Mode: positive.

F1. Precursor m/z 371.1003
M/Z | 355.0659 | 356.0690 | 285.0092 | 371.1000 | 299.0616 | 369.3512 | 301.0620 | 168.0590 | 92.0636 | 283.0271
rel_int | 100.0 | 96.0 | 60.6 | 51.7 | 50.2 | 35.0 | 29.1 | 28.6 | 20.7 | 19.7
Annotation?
Ion formula probably C18H21NaO5P+. Possibly formed in the source. Much of the strong signal is not assigned to this ion. It comes off at 630 s.

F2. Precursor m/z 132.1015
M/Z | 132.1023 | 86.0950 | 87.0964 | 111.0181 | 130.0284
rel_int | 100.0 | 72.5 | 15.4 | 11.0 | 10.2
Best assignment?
The ion is C6H14NO2+. Possibly formed in the source. It comes off at 631 s.

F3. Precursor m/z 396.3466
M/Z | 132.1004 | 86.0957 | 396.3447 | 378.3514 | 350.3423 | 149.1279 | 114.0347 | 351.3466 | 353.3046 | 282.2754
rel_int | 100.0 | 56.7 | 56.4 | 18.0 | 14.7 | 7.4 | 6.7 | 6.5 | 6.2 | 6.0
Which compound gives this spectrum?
The ion is C24H46NO3+. A better scan would help confirm this. It comes off at 632 s.

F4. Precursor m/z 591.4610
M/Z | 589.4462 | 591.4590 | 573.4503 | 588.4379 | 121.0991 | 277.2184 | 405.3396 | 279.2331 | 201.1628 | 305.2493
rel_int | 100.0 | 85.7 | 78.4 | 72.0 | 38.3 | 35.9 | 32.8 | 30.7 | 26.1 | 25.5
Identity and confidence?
The ion is C36H63O6+. It comes off at 632 s.

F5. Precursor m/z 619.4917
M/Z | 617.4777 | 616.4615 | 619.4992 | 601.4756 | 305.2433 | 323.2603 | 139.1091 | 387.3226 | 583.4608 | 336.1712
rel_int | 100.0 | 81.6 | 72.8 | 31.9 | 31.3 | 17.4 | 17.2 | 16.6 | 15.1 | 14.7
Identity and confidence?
No confident match or formula. It comes off at 632 s.

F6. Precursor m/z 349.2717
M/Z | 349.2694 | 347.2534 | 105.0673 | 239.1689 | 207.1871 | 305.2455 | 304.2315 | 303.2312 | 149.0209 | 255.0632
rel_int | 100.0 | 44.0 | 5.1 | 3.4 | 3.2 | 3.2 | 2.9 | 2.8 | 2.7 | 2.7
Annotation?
Ion formula probably C20H38NaO3+. This ion alone may not settle the call. It comes off at 633 s.

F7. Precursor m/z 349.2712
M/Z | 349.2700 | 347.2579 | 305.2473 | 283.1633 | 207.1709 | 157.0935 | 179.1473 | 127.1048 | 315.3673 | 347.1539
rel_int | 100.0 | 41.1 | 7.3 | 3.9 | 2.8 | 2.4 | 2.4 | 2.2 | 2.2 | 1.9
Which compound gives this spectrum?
The ion is C20H38NaO3+. This ion alone may not settle the call. It comes off at 633 s.

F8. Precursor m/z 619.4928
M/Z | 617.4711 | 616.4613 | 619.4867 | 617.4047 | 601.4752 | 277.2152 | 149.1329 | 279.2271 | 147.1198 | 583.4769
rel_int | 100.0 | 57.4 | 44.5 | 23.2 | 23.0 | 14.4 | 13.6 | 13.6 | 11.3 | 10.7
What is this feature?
The ion is C38H67O6+. Much of the strong signal is not assigned to this ion. It comes off at 633 s.

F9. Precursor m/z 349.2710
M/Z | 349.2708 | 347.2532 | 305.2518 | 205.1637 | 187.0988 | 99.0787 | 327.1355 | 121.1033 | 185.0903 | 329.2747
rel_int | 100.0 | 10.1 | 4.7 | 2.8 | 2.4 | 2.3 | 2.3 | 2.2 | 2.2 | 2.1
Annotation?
The ion is C20H38NaO3+. This ion alone may not settle the call. It comes off at 634 s.

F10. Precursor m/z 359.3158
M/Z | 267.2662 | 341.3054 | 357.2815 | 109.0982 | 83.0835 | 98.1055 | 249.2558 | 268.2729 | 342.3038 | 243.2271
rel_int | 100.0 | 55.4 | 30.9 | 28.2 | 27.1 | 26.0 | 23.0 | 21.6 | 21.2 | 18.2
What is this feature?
The ion is C21H43O4+. It comes off at 636 s.

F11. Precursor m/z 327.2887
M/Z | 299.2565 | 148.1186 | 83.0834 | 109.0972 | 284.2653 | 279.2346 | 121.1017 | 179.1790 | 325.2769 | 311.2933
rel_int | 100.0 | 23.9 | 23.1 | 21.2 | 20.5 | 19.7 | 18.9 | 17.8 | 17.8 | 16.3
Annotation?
Ion formula probably C20H39O3+. A better scan would help confirm this. It comes off at 636 s.

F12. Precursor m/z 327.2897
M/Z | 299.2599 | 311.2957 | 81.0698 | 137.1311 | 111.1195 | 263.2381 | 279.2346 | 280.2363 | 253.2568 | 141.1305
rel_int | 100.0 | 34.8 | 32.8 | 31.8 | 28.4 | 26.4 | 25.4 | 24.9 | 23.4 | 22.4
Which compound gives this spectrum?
Fragments with one fitting formula: 81.0698 C6H9+. It comes off at 637 s.

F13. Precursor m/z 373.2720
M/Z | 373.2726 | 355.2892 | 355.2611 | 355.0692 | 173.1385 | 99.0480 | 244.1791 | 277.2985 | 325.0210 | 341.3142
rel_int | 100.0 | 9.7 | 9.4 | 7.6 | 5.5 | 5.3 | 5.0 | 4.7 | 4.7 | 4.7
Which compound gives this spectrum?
Ion formula probably C24H37O3+. A better scan would help confirm this. It comes off at 638 s.

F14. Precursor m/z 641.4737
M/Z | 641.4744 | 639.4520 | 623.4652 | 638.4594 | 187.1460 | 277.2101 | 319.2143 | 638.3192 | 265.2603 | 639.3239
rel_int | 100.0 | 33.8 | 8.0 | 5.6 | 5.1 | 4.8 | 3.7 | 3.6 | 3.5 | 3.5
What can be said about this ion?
Ion formula probably C38H66NaO6+. This ion alone may not settle the call. It comes off at 638 s.

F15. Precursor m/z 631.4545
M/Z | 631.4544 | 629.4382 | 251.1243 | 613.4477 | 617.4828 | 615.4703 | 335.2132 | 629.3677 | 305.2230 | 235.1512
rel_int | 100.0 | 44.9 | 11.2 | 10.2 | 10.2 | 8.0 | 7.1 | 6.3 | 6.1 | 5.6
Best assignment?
Not annotated. It comes off at 638 s.

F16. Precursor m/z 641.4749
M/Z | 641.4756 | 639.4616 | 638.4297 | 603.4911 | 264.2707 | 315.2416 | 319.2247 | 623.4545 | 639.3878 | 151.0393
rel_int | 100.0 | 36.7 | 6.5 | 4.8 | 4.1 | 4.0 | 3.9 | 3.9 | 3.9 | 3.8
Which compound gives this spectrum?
Ion formula probably C38H66NaO6+. This ion alone may not settle the call. It comes off at 639 s.

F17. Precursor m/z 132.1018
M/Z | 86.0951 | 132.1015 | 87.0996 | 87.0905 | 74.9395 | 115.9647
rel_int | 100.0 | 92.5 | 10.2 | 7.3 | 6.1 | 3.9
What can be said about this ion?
The ion is C6H14NO2+. It comes off at 639 s.

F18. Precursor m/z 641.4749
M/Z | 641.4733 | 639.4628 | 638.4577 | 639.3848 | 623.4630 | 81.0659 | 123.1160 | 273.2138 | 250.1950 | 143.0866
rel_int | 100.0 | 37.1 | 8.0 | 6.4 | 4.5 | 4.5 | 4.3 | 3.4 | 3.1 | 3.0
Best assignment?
Ion formula probably C38H66NaO6+. This ion alone may not settle the call. It comes off at 640 s.

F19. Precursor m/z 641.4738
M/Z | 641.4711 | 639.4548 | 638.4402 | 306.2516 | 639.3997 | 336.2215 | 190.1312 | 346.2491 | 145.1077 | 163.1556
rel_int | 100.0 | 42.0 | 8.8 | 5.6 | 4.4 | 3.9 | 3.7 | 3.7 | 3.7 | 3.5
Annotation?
Fragments with one fitting formula: 163.1556 C6H19N4O+, 145.1077 C5H13N4O+. It comes off at 641 s.

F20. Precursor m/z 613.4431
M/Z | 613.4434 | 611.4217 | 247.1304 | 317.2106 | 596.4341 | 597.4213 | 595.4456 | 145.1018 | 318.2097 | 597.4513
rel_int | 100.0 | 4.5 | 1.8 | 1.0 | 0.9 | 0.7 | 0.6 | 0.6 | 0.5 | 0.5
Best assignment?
Ion formula probably C36H62NaO6+. This ion alone may not settle the call. It comes off at 643 s.

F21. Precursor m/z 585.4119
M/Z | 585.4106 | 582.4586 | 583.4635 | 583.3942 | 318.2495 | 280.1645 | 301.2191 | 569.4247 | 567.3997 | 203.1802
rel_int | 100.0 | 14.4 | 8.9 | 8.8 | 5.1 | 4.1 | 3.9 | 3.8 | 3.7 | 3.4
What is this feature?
Precursor loses H2O to 567.3997. It comes off at 643 s.

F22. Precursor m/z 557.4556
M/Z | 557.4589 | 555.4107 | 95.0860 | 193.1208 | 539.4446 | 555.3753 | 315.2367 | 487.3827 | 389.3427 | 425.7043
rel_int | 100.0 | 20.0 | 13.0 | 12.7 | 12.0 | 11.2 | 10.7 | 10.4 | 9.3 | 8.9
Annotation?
Ion formula probably C36H61O4+. It comes off at 644 s.

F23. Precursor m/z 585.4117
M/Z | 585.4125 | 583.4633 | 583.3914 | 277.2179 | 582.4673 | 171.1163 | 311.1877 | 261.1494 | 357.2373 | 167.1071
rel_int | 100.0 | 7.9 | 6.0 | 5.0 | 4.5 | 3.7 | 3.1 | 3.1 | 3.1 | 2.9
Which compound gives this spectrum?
Fragments with one fitting formula: 171.1163 C13H15+. It comes off at 644 s.

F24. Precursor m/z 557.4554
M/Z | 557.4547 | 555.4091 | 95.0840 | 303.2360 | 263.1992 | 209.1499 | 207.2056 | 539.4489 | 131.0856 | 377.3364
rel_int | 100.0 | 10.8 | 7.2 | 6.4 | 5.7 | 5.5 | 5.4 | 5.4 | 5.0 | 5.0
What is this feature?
Ion formula probably C36H61O4+. It comes off at 644 s.

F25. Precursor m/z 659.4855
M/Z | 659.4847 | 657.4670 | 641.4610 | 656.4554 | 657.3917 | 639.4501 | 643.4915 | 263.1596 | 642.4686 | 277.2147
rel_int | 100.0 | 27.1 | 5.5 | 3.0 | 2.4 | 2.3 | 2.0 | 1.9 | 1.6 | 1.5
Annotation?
Ion formula probably C40H67O7+. A better scan would help confirm this. It comes off at 645 s.

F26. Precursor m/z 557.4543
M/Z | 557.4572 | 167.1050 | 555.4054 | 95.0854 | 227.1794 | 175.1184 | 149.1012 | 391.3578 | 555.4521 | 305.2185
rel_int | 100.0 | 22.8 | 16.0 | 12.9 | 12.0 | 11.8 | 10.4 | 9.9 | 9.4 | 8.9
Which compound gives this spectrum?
Ion formula probably C36H61O4+. A better scan would help confirm this. It comes off at 646 s.

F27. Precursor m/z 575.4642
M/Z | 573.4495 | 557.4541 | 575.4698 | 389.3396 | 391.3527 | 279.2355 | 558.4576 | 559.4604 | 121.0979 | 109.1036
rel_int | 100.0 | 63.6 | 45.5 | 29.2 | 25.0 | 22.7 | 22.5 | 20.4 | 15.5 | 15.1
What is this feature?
Ion formula probably C36H63O5+. A better scan would help confirm this. It comes off at 647 s.

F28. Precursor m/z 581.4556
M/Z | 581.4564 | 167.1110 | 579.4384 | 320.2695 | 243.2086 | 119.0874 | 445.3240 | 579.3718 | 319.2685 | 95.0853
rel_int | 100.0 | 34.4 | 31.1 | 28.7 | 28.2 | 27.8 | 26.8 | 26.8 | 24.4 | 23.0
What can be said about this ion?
Ion formula probably C38H61O4+. Much of the strong signal is not assigned to this ion. It comes off at 647 s.

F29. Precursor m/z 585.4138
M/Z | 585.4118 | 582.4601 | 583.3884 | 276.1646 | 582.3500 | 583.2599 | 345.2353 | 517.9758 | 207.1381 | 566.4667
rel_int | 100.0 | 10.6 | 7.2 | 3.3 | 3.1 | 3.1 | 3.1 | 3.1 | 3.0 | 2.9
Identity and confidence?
No annotation. It comes off at 647 s.

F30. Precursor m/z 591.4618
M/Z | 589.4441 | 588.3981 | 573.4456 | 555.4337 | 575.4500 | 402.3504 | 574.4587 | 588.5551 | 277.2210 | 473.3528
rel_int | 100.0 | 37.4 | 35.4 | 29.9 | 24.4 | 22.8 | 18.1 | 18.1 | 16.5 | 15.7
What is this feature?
The ion is C36H63O6+. It comes off at 648 s.

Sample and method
Organism: Mus musculus
Mass spectrometer: maXis
Run details: method: reverse phase C18, ESI positive, maXis Impact HD; health: HCC; treatment: high-fat diet; extract: ethanol-water (9:1); strain: C57Bl/6; time: 11 months; antibiotics: none; material: feces
Title: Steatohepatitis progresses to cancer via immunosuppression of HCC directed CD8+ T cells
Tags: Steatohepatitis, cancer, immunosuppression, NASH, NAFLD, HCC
